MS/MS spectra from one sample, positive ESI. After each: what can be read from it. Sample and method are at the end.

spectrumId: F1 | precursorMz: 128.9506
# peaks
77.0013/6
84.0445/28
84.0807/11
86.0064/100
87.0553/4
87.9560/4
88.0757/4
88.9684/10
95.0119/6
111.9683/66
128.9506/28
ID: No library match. No formula scored well. RT 9.9 min.

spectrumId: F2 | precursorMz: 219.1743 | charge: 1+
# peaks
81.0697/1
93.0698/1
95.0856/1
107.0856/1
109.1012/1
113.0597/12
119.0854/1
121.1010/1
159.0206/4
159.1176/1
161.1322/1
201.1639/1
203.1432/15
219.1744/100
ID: The ion is C15H23O+. RT 7.2 min.

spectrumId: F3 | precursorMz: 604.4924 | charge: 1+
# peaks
81.0700/10 (C6H9+)
83.0856/2
93.0701/2
95.0855/6 (C7H11+)
97.1012/4
105.0699/5 (C8H9+)
107.0857/3
109.1011/4
111.1168/3
119.0854/2
123.1168/2
131.0857/3
133.1011/11 (C10H13+)
145.1013/13 (C11H13+)
147.1168/7 (C11H15+)
159.1168/11 (C12H15+)
161.1325/2
173.1327/3
199.1478/2
213.1638/3
227.1794/2
241.1949/4
247.2417/3
255.2107/3
367.3360/100 (C27H43+)
ID: Best ion formula, uncertain: C37H66NO5+. Confidence 0.80. RT 7.7 min.

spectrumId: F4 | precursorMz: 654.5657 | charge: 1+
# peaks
79.0543/8 (C6H7+)
81.0700/31 (C6H9+)
83.0857/17 (C6H11+)
93.0698/8 (C7H9+)
95.0856/39 (C7H11+)
97.1013/12 (C7H13+)
107.0855/12 (C8H11+)
109.1012/20 (C8H13+)
119.0855/4
121.1014/15 (C9H13+)
123.1166/11 (C9H15+)
133.1008/8 (C10H13+)
135.1167/13 (C10H15+)
147.1165/4
149.1328/4
153.1274/4 (C10H17O+)
163.1474/3
183.1381/10 (C11H19O2+)
251.2366/4
279.2317/11 (C18H31O2+)
313.2733/23 (C19H37O3+)
337.2730/18 (C21H37O3+)
339.2895/55 (C21H39O3+)
353.2693/10 (C21H37O4+)
527.4825/9 (C36H63O2+)
591.4977/55 (C37H67O5+)
601.5189/100 (C39H69O4+)
619.5261/12
ID: C39H76NO6+; most likely C39H72O6 as [M+NH4]+. No structure assigned. Confidence 0.98. RT 8.1 min.

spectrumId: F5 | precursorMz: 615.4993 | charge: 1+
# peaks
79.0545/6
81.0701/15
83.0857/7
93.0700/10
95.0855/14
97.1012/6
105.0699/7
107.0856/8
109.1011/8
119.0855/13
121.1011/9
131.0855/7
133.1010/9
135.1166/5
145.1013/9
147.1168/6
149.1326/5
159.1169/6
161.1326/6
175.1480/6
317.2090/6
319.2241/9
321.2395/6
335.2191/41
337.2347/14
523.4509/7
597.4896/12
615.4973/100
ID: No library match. No formula scored well. Neutral losses: H2O to 597.4896. By mass alone: 161.1326 C12H17+, 159.1169 C12H15+, 149.1326 C11H17+, 147.1168 C11H15+, 145.1013 C11H13+, 135.1166 C10H15+, 133.1010 C10H13+, 131.0855 C10H11+, 121.1011 C9H13+, 119.0855 C9H11+, 109.1011 C8H13+, 107.0856 C8H11+, 105.0699 C8H9+, 97.1012 C7H13+, 95.0855 C7H11+, 93.0700 C7H9+, 83.0857 C6H11+, 81.0701 C6H9+, 79.0545 C6H7+. RT 7.2 min.

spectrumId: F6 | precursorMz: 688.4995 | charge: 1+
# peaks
79.0544/4
81.0700/7 (C6H9+)
83.0856/11 (C6H11+)
85.1013/3
93.0699/3
95.0855/7 (C7H11+)
97.1012/33 (C7H13+)
107.0855/9 (C8H11+)
109.1012/6 (C8H13+)
111.0803/3
125.0961/48 (C8H13O+)
135.0804/5 (C9H11O+)
143.1065/3
153.0910/7 (C9H13O2+)
171.1015/10 (C9H15O3+)
189.1121/51 (C9H17O4+)
213.1119/3
227.1279/100 (C12H19O4+)
241.1436/3
245.1382/8 (C12H21O5+)
313.2739/3
397.2220/56
415.2326/37 (C21H35O8+)
465.3573/2
483.3679/44 (C28H51O6+)
653.4627/24 (C37H65O9+)
ID: Best ion formula, uncertain: C37H70NO10+. RT 7.1 min.

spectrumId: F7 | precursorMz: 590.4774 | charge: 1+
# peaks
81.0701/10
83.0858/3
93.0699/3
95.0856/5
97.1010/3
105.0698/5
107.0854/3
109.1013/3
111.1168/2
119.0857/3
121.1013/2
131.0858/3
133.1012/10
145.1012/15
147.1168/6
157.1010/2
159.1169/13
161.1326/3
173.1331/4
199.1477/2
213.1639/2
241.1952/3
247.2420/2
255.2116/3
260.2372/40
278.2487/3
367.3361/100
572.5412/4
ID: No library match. Ranked ion formulas (unconfirmed): C36H64NO5+, score 0.88. The first would be C36H60O5 as [M+NH4]+. Under C36H64NO5+: peaks explained: 367.3361 C27H43+, 260.2372 C18H30N+, 173.1331 C13H17+, 159.1169 C12H15+, 147.1168 C11H15+, 145.1012 C11H13+, 133.1012 C10H13+, 105.0698 C8H9+, 95.0856 C7H11+, 81.0701 C6H9+. RT 7.8 min.

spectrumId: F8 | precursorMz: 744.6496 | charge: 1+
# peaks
81.0698/9 (C6H9+)
83.0853/2
93.0707/2
95.0855/5 (C7H11+)
97.1012/2
109.1012/5 (C8H13+)
111.1168/4
121.1014/4
123.1169/4
135.1165/12 (C10H15+)
147.1164/12 (C11H15+)
149.1327/4
154.9675/2
159.1160/3
161.1326/12 (C12H17+)
175.1482/4 (C13H19+)
181.0390/2
206.8469/2
212.1979/2
215.1797/2
219.2105/3
243.2104/3
259.2412/4
367.3359/13 (C27H43+)
369.3516/100 (C27H45+)
526.3508/2
659.9799/2
724.5718/3
ID: Best ion formula, uncertain: C47H86NO5+. Another ion of the same compound would help confirm this. Confidence 0.59. RT 9.2 min.

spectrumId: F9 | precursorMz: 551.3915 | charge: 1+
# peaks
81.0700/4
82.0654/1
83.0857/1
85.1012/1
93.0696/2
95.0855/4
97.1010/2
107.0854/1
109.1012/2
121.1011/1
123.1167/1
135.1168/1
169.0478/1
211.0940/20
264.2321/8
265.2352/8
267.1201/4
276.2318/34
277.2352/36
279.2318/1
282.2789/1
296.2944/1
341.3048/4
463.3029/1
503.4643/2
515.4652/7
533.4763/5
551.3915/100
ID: Best ion formula, uncertain: C30H56NaO7+. Another ion of the same compound would help confirm this. RT 7.2 min.

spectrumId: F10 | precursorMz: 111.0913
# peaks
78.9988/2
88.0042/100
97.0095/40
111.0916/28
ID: Best ion formula, uncertain: C6H11N2+. Much of the strong signal is not assigned to this ion. RT 9.7 min.

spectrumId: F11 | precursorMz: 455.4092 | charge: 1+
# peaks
81.0700/35 (C6H9+)
83.0854/36 (C6H11+)
93.0699/6 (C7H9+)
95.0856/38 (C7H11+)
97.1012/41 (C7H13+)
105.0698/7 (C8H9+)
107.0857/25 (C8H11+)
109.1011/27 (C8H13+)
111.1167/25 (C8H15+)
119.0855/11 (C9H11+)
121.1017/18 (C9H13+)
123.1169/24 (C9H15+)
133.1010/8 (C10H13+)
135.1168/9 (C10H15+)
137.1321/6 (C10H17+)
141.1271/31 (C9H17O+)
161.1324/6 (C12H17+)
165.1277/8 (C11H17O+)
175.1485/7 (C13H19+)
179.1436/6 (C12H19O+)
189.9545/6
245.2258/29 (C18H29+)
253.2523/9 (C17H33O+)
263.2372/32
281.2473/20 (C18H33O2+)
299.2574/100 (C18H35O3+)
395.9507/6
437.3423/9
ID: Best ion formula, uncertain: C28H55O4+. Confidence 0.80. RT 7.2 min.

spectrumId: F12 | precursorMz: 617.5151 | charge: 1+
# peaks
79.0544/9 (C6H7+)
81.0700/23 (C6H9+)
83.0857/10 (C6H11+)
91.0543/6 (C7H7+)
93.0699/13 (C7H9+)
95.0855/25 (C7H11+)
97.1013/8 (C7H13+)
105.0698/9 (C8H9+)
107.0854/10 (C8H11+)
109.1013/13 (C8H13+)
119.0855/13 (C9H11+)
121.1011/14 (C9H13+)
123.1169/7 (C9H15+)
131.0857/7 (C10H11+)
133.1011/9 (C10H13+)
135.1165/11 (C10H15+)
145.1013/8 (C11H13+)
147.1170/6 (C11H15+)
149.1320/5 (C11H17+)
159.1171/7 (C12H15+)
173.1326/5 (C13H17+)
319.2250/5
335.2200/6
337.2346/55
505.4242/4 (C32H57O4+)
525.4638/7
599.5048/13 (C39H67O4+)
617.5135/100 (C39H69O5+ precursor)
ID: Best ion formula, uncertain: C39H69O5+. Confidence 0.70. RT 7.4 min.

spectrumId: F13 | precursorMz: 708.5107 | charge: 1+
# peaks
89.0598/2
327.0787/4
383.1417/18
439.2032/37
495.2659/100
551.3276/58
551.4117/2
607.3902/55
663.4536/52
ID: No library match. Ranked ion formulas (unconfirmed): C44H71NO4P+, score 0.13. Neutral losses: C2H7N to 663.4536. RT 9.7 min.

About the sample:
Source: Homo sapiens
Acquired on: Q Exactive
Study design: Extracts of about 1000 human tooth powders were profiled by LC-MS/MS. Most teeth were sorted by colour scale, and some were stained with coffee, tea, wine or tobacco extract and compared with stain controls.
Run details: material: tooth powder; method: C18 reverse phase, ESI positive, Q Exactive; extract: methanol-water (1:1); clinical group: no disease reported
Study: phase2 1000 teeth
